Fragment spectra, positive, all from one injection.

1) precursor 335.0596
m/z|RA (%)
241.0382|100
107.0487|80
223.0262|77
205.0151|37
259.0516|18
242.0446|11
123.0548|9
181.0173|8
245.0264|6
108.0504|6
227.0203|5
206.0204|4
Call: Candidate ion formulas, none certain: C16H13ClFN2O3+ (92% of fragment height). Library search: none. RT = 1.2 min

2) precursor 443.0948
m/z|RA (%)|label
233.0415|100|C10H10NaO5+
241.0369|14|
107.0492|12|C7H7O+
234.0446|10|
223.0277|9|
189.0516|5|C9H10NaO3+
205.0174|3|
Call: Tentative composition C20H20NaO10+. RT = 1.2 min

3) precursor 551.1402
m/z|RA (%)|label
395.0760|100|
425.0875|77|C22H17O9+
407.0767|75|C22H15O8+
497.1087|71|C25H21O11+
449.0869|54|C24H17O9+
479.0983|47|C25H19O10+
485.1070|46|C24H21O11+
515.1199|44|C25H23O12+
341.0647|40|C18H13O7+
365.0653|40|
461.0886|40|C18H21O14+
443.0981|38|C22H19O10+
353.0657|38|C19H13O7+
467.0977|38|C24H19O10+
396.0802|30|
413.0857|28|C21H17O9+
323.0549|26|C18H11O6+
311.0551|25|C17H11O6+
Call: C25H27O14+; most likely C25H26O14 as [M+H]+. No structure assigned. RT = 3.6 min.
Possible structures for C25H26O14 [M+H]+ (probability): 0.20 6,8-Di-C-arabionopyranosylluteolin, O=c1cc(-c2ccc(O)c(O)c2)oc2c(C3OCC(O)C(O)C3O)c(O)c(C3OCC(O)C(O)C3O)c(O)c12; 0.80 none of these

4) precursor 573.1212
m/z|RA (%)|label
555.1100|100|C25H24NaO13+
573.1213|99|C25H26NaO14+ (precursor)
513.1014|31|
556.1159|28|
537.1006|27|
495.0934|26|C25H19O11+
483.0853|13|
519.0905|11|
453.0846|9|
477.0783|9|
514.1031|8|
465.0807|7|
484.0890|6|
507.0917|6|
538.1002|6|
496.0886|6|
423.0660|6|C20H16NaO9+
427.0282|6|C18H12NaO11+
Call: [M+Na]+ of C25H26O14; a weak lead is 6,8-Di-C-arabionopyranosylluteolin, O=c1cc(-c2ccc(O)c(O)c2)oc2c(C3OCC(O)C(O)C3O)c(O)c(C3OCC(O)C(O)C3O)c(O)c12 or something close to it. RT = 3.6 min.
Possible structures for C25H26O14 [M+Na]+ (probability): 0.19 6,8-Di-C-arabionopyranosylluteolin, O=c1cc(-c2ccc(O)c(O)c2)oc2c(C3OCC(O)C(O)C3O)c(O)c(C3OCC(O)C(O)C3O)c(O)c12; 0.81 none of these

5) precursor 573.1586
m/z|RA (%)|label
573.1578|100|C26H30NaO13+ (precursor)
257.0792|26|
317.0857|9|C13H17O9+
457.0803|8|
258.0841|5|
237.0260|5|
137.0239|4|C7H5O3+
373.0471|3|
437.1407|3|
219.0189|3|
355.0320|3|
351.0565|2|C12H15O12+
285.0288|2|
331.0432|2|
333.0511|2|
349.0583|1|
97.0301|1|
303.0437|1|
Call: Tentative composition C26H30NaO13+. This scan alone may not settle the call. RT = 3.7 min

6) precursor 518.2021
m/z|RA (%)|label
518.2020|100|C26H32NO10+ (precursor)
356.1496|91|C20H22NO5+
236.0923|68|C12H14NO4+
147.0436|65|C9H7O2+
339.1227|38|C20H19O5+
219.0650|35|C12H11O4+
357.1514|23|
218.0801|13|C12H12NO3+
237.0816|12|
148.0455|9|
210.1143|6|
189.0551|6|C11H9O3+
340.1299|6|
201.0536|6|C12H9O3+
239.0508|5|
150.0908|5|C9H12NO+
309.1024|5|
321.1104|4|C20H17O4+
Call: C26H32NO10+; most likely C26H31NO10 as [M+H]+. No structure assigned. RT = 3.8 min

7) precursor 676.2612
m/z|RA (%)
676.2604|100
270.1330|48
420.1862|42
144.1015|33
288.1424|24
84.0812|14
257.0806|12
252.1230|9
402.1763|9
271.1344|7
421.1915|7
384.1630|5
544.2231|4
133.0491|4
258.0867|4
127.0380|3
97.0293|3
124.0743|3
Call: Fragments with one fitting formula: 84.0812 C5H10N+. No formula scored well. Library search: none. RT = 3.8 min

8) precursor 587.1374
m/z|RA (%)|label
441.0784|100|C20H18NaO10+
587.1376|88|C26H28NaO14+ (precursor)
423.0691|52|C20H16NaO9+
442.0811|21|
558.0148|12|
424.0764|12|C20H17NaO9+•
381.0578|8|
351.0474|6|
405.0578|5|C20H14NaO8+
177.0546|5|C10H9O3+
425.0758|4|
421.0338|4|
423.0166|4|
433.0411|4|
541.2240|4|
Call: [M+Na]+ of C26H28O14; a weak lead is 6-C-[2-O-rhamnopyranosyl-(1''->2')]-xylopyranosylluteolin, CC1OC(OC2C(c3c(O)cc4oc(-c5ccc(O)c(O)c5)cc(=O)c4c3O)OCC(O)C2O)C(O)C(O)C1O or something close to it. RT = 3.9 min

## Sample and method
Source given for the study: food metagenome
MS platform: maXis
Method: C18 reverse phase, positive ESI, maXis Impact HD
Extract: ethanol-water
Material: beverage
Title: GFOP - Food - Plate1-26;28
Accession: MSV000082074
